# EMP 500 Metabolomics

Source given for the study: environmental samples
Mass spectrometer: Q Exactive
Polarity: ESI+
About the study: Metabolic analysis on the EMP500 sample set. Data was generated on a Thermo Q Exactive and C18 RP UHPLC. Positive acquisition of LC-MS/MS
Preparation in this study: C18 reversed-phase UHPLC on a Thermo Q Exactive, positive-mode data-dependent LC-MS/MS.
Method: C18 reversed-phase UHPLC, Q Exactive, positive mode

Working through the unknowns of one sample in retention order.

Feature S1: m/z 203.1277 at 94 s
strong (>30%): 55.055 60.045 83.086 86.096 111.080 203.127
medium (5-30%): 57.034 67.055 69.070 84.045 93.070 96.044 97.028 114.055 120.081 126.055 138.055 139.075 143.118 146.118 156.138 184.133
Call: By mass alone: 120.081 C8H10N+, 86.096 C5H12N+, 83.086 C6H11+, 69.070 C5H9+, 67.055 C5H7+, 57.034 C3H5O+, 55.055 C4H7+.

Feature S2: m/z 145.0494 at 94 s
strong (>30%): 99.044 [C5H7O2+] 122.019 127.039 [C6H7O3+]
medium (5-30%): 55.018 [C3H3O+] 57.034 [C3H5O+] 69.034 [C4H5O+] 71.049 [C4H7O+] 81.034 [C5H5O+] 84.960 85.028 [C4H5O2+] 95.085 97.028 [C5H5O2+] 102.970 145.050 [C6H9O4+ (precursor)]
weak (<5%): 83.013 [C4H3O2+] 109.028 121.966
Call: Ion formula probably C6H9O4+.

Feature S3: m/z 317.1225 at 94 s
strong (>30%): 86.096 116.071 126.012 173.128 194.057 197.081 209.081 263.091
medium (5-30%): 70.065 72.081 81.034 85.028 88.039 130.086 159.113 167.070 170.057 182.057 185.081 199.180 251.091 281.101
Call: Mass differences fit 2 H2O to 281.101, 3 H2O to 263.091, C5H8O4 to 185.081. By mass alone: 116.071 C5H10NO2+, 88.039 C3H6NO2+, 86.096 C5H12N+, 85.028 C4H5O2+, 72.081 C4H10N+, 70.065 C4H8N+.

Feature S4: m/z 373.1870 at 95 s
strong (>30%): 123.055 [C6H7N2O+] 192.113 [C10H14N3O+] 373.187 [C19H25N4O4+ (precursor)]
medium (5-30%): 70.065 [C4H8N+] 72.081 [C4H10N+] 84.081 [C5H10N+] 86.097 [C5H12N+] 89.060 95.060 [C5H7N2+] 115.087 [C5H11N2O+] 116.071 [C5H10NO2+] 129.102 [C6H13N2O+] 141.066 [C6H9N2O2+] 237.135 [C11H17N4O2+] 255.145 [C11H19N4O3+]
weak (<5%): 84.044 91.054 [C7H7+] 157.134 185.128 233.128 234.112 [C13H16NO3+] 355.176
Call: Likely formula C19H24N4O4 ([M+H]+, ion C19H25N4O4+).

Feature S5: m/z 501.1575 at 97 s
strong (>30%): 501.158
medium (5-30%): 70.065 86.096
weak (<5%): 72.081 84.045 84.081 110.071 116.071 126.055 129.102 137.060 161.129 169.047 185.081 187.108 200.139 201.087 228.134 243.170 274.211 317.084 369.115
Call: Mass differences fit C5H8O4 to 369.115. By mass alone: 116.071 C5H10NO2+, 86.096 C5H12N+, 84.081 C5H10N+, 84.045 C4H6NO+, 72.081 C4H10N+, 70.065 C4H8N+.

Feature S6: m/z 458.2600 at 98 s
strong (>30%): 70.065 [C4H8N+] 72.081 [C4H10N+] 86.096 [C5H12N+] 116.071 [C5H10NO2+] 229.155 [C11H21N2O3+]
medium (5-30%): 84.044 [C4H6NO+] 84.081 [C5H10N+] 89.060 [C4H9O2+] 129.102 [C6H13N2O+] 133.086 [C6H13O3+] 136.076 [C8H10NO+] 159.076 [C6H11N2O3+] 173.128 [C8H17N2O2+] 183.149 [C10H19N2O+] 185.165 [C10H21N2O+] 201.123 [C9H17N2O3+] 213.160 [C11H21N2O2+] 215.139 [C10H19N2O3+] 227.103 [C10H15N2O4+] 230.114 [C9H16N3O4+] 272.160 [C12H22N3O4+] 343.198 [C15H27N4O5+]
Call: Likely formula C20H35N5O7 ([M+H]+, ion C20H36N5O7+).

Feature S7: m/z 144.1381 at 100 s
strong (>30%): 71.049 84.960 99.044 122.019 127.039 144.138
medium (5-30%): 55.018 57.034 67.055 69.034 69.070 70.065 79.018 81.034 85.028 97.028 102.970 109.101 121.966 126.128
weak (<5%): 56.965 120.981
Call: Likely formula C8H17NO ([M+H]+, ion C8H18NO+). Much of the strong signal is not assigned to this ion.

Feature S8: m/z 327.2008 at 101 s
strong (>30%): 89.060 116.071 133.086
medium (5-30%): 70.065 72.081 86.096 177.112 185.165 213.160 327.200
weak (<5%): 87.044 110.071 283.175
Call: By mass alone: 116.071 C5H10NO2+, 89.060 C4H9O2+, 86.096 C5H12N+, 72.081 C4H10N+, 70.065 C4H8N+.

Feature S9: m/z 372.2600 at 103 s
strong (>30%): 72.081 86.097 89.060 [C4H9O2+] 103.039 [C4H7O3+]
medium (5-30%): 70.065 73.029 [C3H5O2+] 84.045 84.081 87.044 [C4H7O2+] 103.075 [C5H11O2+] 116.071 129.102 130.086 133.086 [C6H13O3+] 147.065 [C6H11O4+] 157.134 185.129 189.123 279.144 327.202 [C14H31O8+]
weak (<5%): 120.081 177.112 [C8H17O4+]
Call: Ion formula probably C16H38NO8+. This scan alone may not settle the call.

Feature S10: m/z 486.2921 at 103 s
strong (>30%): 72.081 [C4H10N+] 86.096 [C5H12N+] 116.071 [C5H10NO2+] 157.134 [C8H17N2O+] 185.129 [C9H17N2O2+] 203.103 [C8H15N2O4+]
medium (5-30%): 70.065 [C4H8N+] 159.113 [C7H15N2O2+] 185.093 187.108 [C8H15N2O3+] 239.175 [C13H23N2O2+] 284.197 [C14H26N3O3+] 302.170 [C13H24N3O5+] 371.229 [C17H31N4O5+]
weak (<5%): 60.045 [C2H6NO+] 129.102 [C6H13N2O+] 186.132 213.087 272.160 284.161 [C13H22N3O4+] 353.219
Call: Likely formula C22H39N5O7 ([M+H]+, ion C22H40N5O7+).
Possible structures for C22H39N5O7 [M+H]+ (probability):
CC(C)CC(NC(=O)C(C)N)C(=O)NC(C(=O)NC(CO)C(=O)N1CCCC1C(=O)O)C(C)C (in silico) (0.10)
CC(C)CC(NC(=O)C(C)N)C(=O)NC(CO)C(=O)NC(C(=O)N1CCCC1C(=O)O)C(C)C (in silico) (0.05)
none of these (0.85)

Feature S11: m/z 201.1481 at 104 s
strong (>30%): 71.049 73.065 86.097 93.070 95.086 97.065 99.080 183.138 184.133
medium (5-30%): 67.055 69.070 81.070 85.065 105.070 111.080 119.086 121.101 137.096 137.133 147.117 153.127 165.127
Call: Mass differences fit H2O to 183.138, 2 H2O to 165.127, 3 H2O to 147.117, CH2O2 + H2O to 137.133. By mass alone: 137.133 C10H17+, 95.086 C7H11+, 81.070 C6H9+, 73.065 C4H9O+, 71.049 C4H7O+, 69.070 C5H9+, 67.055 C5H7+.

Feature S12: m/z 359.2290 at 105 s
strong (>30%): 72.081 [C4H10N+] 86.097 [C5H12N+]
medium (5-30%): 70.065 [C4H8N+] 116.071 [C5H10NO2+] 117.102 [C5H13N2O+] 129.102 [C6H13N2O+] 143.118 [C7H15N2O+] 211.108 [C10H15N2O3+] 228.134 [C10H18N3O3+] 242.150 [C11H20N3O3+] 243.134 [C11H19N2O4+]
weak (<5%): 55.055 84.045 84.081 129.066 132.102 [C6H14NO2+] 183.113 [C9H15N2O2+] 201.123 217.137 231.170
Call: [M+H]+ of C16H30N4O5; a weak lead is Leu-Gln-Val, CC(C)CC(N)C(=O)NC(CCC(N)=O)C(=O)NC(C(=O)O)C(C)C or something close to it.
Possible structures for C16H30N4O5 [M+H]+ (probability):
Leu-Gln-Val, CC(C)CC(N)C(=O)NC(CCC(N)=O)C(=O)NC(C(=O)O)C(C)C (0.07)
Val-Gln-Ile, CCC(C)C(NC(=O)C(CCC(N)=O)NC(=O)C(N)C(C)C)C(=O)O (0.05)
Val-Gln-Leu, CC(C)CC(NC(=O)C(CCC(N)=O)NC(=O)C(N)C(C)C)C(=O)O (0.04)
none of these (0.84)

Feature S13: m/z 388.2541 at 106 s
strong (>30%): 89.060 [C4H9O2+ (*CCOCCO)] 133.086 [C6H13O3+ (*CCOCCOCCO)]
medium (5-30%): 86.097 95.086 [C7H11+] 177.112 [C8H17O4+ (*CCOCCOCCOCCO)] 207.138 [C13H19O2+] 371.228 [C16H35O9+]
weak (<5%): 87.044 123.080 149.096 [C10H13O+] 189.127 206.129
Call: Likely Octaethylene glycol, OCCOCCOCCOCCOCCOCCOCCOCCO (C16H34O9, [M+NH4]+).
Possible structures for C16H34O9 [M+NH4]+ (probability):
Octaethylene glycol, OCCOCCOCCOCCOCCOCCOCCOCCO (0.88)
none of these (0.12)

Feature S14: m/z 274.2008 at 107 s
strong (>30%): 70.065 [C4H8N+] 84.081 [C5H10N+] 86.097 [C5H12N+] 91.054 [C7H7+] 114.055 [C5H8NO2+] 116.071 [C5H10NO2+] 160.061 [C6H10NO4+]
medium (5-30%): 72.081 [C4H10N+] 84.045 [C4H6NO+] 95.049 [C6H7O+] 99.044 [C5H7O2+] 104.053 120.081 [C8H10N+] 129.102 132.066 [C5H10NO3+] 137.060 [C8H9O2+] 153.091 211.132 [C12H19O3+] 212.165 [C12H22NO2+] 228.160 [C12H22NO3+] 230.175 [C12H24NO3+] 247.119
Call: Ion formula probably C14H28NO4+.

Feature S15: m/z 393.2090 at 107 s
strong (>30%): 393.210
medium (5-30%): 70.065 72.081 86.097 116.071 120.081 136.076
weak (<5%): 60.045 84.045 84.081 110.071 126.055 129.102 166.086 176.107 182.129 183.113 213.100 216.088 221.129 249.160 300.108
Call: By mass alone: 120.081 C8H10N+, 116.071 C5H10NO2+, 86.097 C5H12N+, 84.081 C5H10N+, 84.045 C4H6NO+, 72.081 C4H10N+, 70.065 C4H8N+, 60.045 C2H6NO+.

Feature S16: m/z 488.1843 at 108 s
strong (>30%): 70.065 [C4H8N+] 86.097 [C5H12N+]
medium (5-30%): 72.081 [C4H10N+] 73.029 [C3H5O2+] 84.045 [C4H6NO+] 88.039 [C3H6NO2+] 115.087 [C5H11N2O+] 116.071 [C5H10NO2+] 159.077 [C6H11N2O3+] 186.088 [C7H12N3O3+] 228.134 [C10H18N3O3+] 233.129 [C13H17N2O2+] 244.078 [C14H14NOS+] 290.084 [C15H16NO3S+] 307.111 370.144 [C16H24N3O5S+] 488.185 [C24H30N3O6S+ (precursor)]
weak (<5%): 129.102 [C6H13N2O+] 143.118 [C7H15N2O+] 243.134 [C11H19N2O4+] 257.124 261.105 [C14H17N2OS+]
Call: Likely formula C24H29N3O6S ([M+H]+, ion C24H30N3O6S+).

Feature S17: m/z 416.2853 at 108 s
strong (>30%): 86.097 89.060 [C4H9O2+] 103.039 [C4H7O3+] 133.086 [C6H13O3+]
medium (5-30%): 70.065 72.081 73.029 [C3H5O2+] 87.044 [C4H7O2+] 101.071 103.075 [C5H11O2+] 110.071 116.071 129.102 132.102 143.118 147.065 [C6H11O4+] 171.113 177.112 [C8H17O4+] 200.140 371.228 [C16H35O9+] 416.286 [C18H42NO9+ (precursor)]
weak (<5%): 120.081
Call: Ion formula probably C18H42NO9+.

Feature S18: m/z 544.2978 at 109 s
strong (>30%): 70.065 [C4H8N+] 86.097 [C5H12N+] 116.071 [C5H10NO2+] 159.113 [C7H15N2O2+] 187.108 [C8H15N2O3+]
medium (5-30%): 72.081 [C4H10N+] 84.045 [C4H6NO+] 87.055 [C3H7N2O+] 115.087 [C5H11N2O+] 131.049 [C9H7O+] 151.039 [C8H7O3+] 157.134 [C8H17N2O+] 163.075 [C10H11O2+] 215.140 [C10H19N2O3+] 227.103 [C10H15N2O4+] 233.128 [C13H17N2O2+] 243.134 [C11H19N2O4+] 244.079 300.191 [C14H26N3O4+] 347.106 [C11H17N5O8+•] 429.234 [C19H33N4O7+]
weak (<5%): 137.060 [C8H9O2+]
Call: Ion formula probably C24H42N5O9+.

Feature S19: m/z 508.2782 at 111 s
strong (>30%): 70.065 [C4H8N+] 72.081 [C4H10N+] 86.096 [C5H12N+] 120.081 [C8H10N+] 191.118 [C11H15N2O+] 219.113 [C12H15N2O2+] 318.181 [C17H24N3O3+]
medium (5-30%): 84.045 [C4H6NO+] 84.081 [C5H10N+] 115.087 [C5H11N2O+] 116.071 [C5H10NO2+] 136.076 [C8H10NO+] 143.118 [C7H15N2O+] 171.113 [C8H15N2O2+] 173.092 [C7H13N2O3+] 191.102 [C7H15N2O4+] 220.116 228.135 [C10H18N3O3+] 263.139 [C14H19N2O3+] 272.160 [C12H22N3O4+] 273.159 [C16H21N2O2+] 389.218 [C20H29N4O4+]
Call: Ion formula probably C24H38N5O7+. This scan alone may not settle the call.

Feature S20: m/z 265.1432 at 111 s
strong (>30%): 91.054 [C7H7+] 111.044 [C6H7O2+] 130.050 148.060 175.075 [C11H11O2+] 193.086 [C11H13O3+] 265.143 [C15H21O4+ (precursor)]
medium (5-30%): 84.044 95.049 [C6H7O+] 102.055 105.070 [C8H9+] 119.085 [C9H11+] 131.086 [C10H11+] 133.065 [C9H9O+] 145.101 [C11H13+] 147.080 [C10H11O+] 159.080 [C11H11O+] 159.117 [C12H15+] 187.112 [C13H15O+] 189.091 [C12H13O2+] 211.112 [C15H15O+] 247.132 [C15H19O3+]
Call: Likely formula C15H20O4 ([M+H]+, ion C15H21O4+).

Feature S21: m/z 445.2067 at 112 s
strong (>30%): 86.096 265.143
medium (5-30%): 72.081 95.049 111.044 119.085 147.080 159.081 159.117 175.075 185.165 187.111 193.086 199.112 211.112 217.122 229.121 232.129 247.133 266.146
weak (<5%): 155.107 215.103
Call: Ranked ion formulas (unconfirmed): C22H29N4O6+ (score 0.11, explains 100%). Mass differences fit C6H12O6 to 265.143. By mass alone: 159.117 C12H15+, 119.085 C9H11+, 86.096 C5H12N+, 72.081 C4H10N+.

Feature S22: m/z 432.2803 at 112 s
strong (>30%): 89.060 [C4H9O2+ (*CCOCCO)] 133.086 [C6H13O3+ (*CCOCCOCCO)]
medium (5-30%): 70.065 86.096 87.044 [C4H7O2+] 177.112 [C8H17O4+ (*CCOCCOCCOCCO)] 415.254 [C18H39O10+]
weak (<5%): 115.087
Call: Likely Nonaethylene glycol, OCCOCCOCCOCCOCCOCCOCCOCCOCCO (C18H38O10, [M+NH4]+).
Possible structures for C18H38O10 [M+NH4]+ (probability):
Nonaethylene glycol, OCCOCCOCCOCCOCCOCCOCCOCCOCCO (0.87)
none of these (0.13)
